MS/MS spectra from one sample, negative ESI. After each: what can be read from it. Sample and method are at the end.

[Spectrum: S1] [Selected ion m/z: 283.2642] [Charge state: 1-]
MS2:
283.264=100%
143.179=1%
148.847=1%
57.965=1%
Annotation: The ion is C18H35O2-. This scan alone may not settle the call. tR 2.6 min. CE 40.

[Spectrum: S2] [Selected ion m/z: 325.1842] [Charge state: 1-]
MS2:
325.185=100% C18H29O3S- precursor
183.011=30% C8H7O3S- (C10H22 lost)
301.798=10%
148.093=6%
145.104=5%
291.036=5%
Annotation: Tentatively 4-dodecan-3-ylbenzenesulfonic acid, CCCCCCCCCC(CC)c1ccc(S(=O)(=O)O)cc1 or a related isomer (C18H30O3S, [M-H]-). This scan alone may not settle the call. tR 2.6 min. CE 40.
Chance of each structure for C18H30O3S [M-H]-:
  4-dodecan-3-ylbenzenesulfonic acid, CCCCCCCCCC(CC)c1ccc(S(=O)(=O)O)cc1: 22%
  Dodecylbenzenesulfonic acid, CCCCCCCCCCCCc1ccc(S(=O)(=O)O)cc1: 7%
  4-dodecan-4-ylbenzenesulfonic acid, CCCCCCCCC(CCC)c1ccc(S(=O)(=O)O)cc1: 5%
  4-dodecan-6-ylbenzenesulfonic acid, CCCCCCC(CCCCC)c1ccc(S(=O)(=O)O)cc1: 5%
  4-dodecan-5-ylbenzenesulfonic acid, CCCCCCCC(CCCC)c1ccc(S(=O)(=O)O)cc1: 5%
  none of these: 56%

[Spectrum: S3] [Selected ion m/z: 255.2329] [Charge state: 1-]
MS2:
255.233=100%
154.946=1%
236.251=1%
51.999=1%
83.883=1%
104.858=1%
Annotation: Best ion formula, uncertain: C16H31O2-. This scan alone may not settle the call. tR 2.6 min. CE 40.

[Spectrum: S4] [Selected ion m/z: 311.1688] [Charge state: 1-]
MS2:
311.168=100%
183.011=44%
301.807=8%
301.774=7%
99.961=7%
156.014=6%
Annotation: The ion is C17H27O3S-. This scan alone may not settle the call. tR 2.6 min. CE 40.

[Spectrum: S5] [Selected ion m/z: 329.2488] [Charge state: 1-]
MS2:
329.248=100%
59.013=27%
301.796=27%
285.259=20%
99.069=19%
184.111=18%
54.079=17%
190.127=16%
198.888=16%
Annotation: Best ion formula, uncertain: C22H33O2-. This scan alone may not settle the call. tR 2.6 min. CE 40.

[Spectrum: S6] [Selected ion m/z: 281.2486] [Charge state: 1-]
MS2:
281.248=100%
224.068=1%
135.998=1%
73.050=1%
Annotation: Best ion formula, uncertain: C18H33O2-. This scan alone may not settle the call. tR 2.6 min. CE 40.

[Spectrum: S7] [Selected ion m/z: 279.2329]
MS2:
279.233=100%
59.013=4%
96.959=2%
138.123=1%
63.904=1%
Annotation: Best ion formula, uncertain: C18H31O2-. This scan alone may not settle the call. tR 2.6 min. CE 40.

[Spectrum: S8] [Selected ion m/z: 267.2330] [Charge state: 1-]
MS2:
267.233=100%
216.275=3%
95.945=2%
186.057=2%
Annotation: Best ion formula, uncertain: C17H31O2-. This scan alone may not settle the call. tR 2.6 min. CE 40.

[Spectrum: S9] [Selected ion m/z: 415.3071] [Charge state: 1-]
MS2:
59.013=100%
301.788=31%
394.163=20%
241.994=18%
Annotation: Best ion formula, uncertain: C23H43O6-. tR 2.6 min. CE 40.

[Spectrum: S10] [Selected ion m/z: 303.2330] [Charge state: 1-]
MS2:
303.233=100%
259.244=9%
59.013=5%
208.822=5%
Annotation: The ion is C20H31O2-. This scan alone may not settle the call. tR 2.6 min. CE 40.

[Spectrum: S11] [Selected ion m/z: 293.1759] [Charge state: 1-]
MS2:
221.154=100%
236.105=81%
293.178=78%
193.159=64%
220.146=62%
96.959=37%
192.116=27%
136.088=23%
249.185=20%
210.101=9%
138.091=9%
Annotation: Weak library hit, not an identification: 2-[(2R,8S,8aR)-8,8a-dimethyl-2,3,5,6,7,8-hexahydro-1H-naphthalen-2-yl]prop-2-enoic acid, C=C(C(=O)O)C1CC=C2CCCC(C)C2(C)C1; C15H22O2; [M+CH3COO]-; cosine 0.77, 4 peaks. Formula candidates: C17H25O4- 0.70. Assuming C17H25O4-: assigned ions: 221.154 C14H21O2-, 193.159 C13H21O-. Mass differences fit CO2 to 249.185. tR 2.6 min. CE 40.

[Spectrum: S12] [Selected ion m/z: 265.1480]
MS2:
96.959=100% HO4S- (C12H24 lost)
265.148=91% C12H25O4S- precursor
141.956=6%
215.234=5%
Annotation: Likely Dodecyl sulfate, CCCCCCCCCCCCOS(=O)(=O)O or a close isomer (C12H26O4S, [M-H]-). Likely class: Organic sulfuric acids and derivatives. This scan alone may not settle the call. tR 2.6 min. CE 40.
Chance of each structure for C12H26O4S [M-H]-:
  Dodecyl sulfate, CCCCCCCCCCCCOS(=O)(=O)O: 74%
  none of these: 26%

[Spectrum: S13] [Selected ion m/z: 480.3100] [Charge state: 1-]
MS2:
283.265=100% C18H35O2- (C5H12NO5P lost)
301.783=52%
480.311=36% C23H47NO7P- precursor
78.958=21% O3P-
147.952=16%
56.938=14%
51.928=14%
Annotation: Probably LPE 18:0, C23H48NO7P, as [M-H]-. tR 2.7 min. CE 40.

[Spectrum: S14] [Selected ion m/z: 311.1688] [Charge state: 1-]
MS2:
311.168=100% C17H27O3S- precursor
183.012=37% C8H7O3S- (C9H20 lost)
301.777=8%
292.897=7%
Annotation: Best ion formula, uncertain: C17H27O3S-. tR 2.7 min. CE 40.

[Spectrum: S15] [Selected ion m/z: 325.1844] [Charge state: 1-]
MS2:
325.185=100% C18H29O3S- precursor
183.011=34% C8H7O3S- (C10H22 lost)
301.788=10%
107.029=6%
Annotation: Tentatively 4-dodecan-2-ylbenzenesulfonic acid, CCCCCCCCCCC(C)c1ccc(S(=O)(=O)O)cc1 or a related isomer (C18H30O3S, [M-H]-). Likely class: Benzene and substituted derivatives. This scan alone may not settle the call. tR 2.7 min. CE 40.
Chance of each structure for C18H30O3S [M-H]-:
  4-dodecan-3-ylbenzenesulfonic acid, CCCCCCCCCC(CC)c1ccc(S(=O)(=O)O)cc1: 9%
  4-dodecan-2-ylbenzenesulfonic acid, CCCCCCCCCCC(C)c1ccc(S(=O)(=O)O)cc1: 7%
  4-dodecan-5-ylbenzenesulfonic acid, CCCCCCCC(CCCC)c1ccc(S(=O)(=O)O)cc1: 4%
  4-dodecan-4-ylbenzenesulfonic acid, CCCCCCCCC(CCC)c1ccc(S(=O)(=O)O)cc1: 3%
  4-dodecan-6-ylbenzenesulfonic acid, CCCCCCC(CCCCC)c1ccc(S(=O)(=O)O)cc1: 3%
  none of these: 74%

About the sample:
Sample origin: Homo sapiens; Rickettsia parkeri
Instrument: Thermo Q Exactive HF hybrid Orbitrap
Strain: A549
Treatment: Rickettsia parkeri infection
Material: A549 cells
Time: 4 days
Title: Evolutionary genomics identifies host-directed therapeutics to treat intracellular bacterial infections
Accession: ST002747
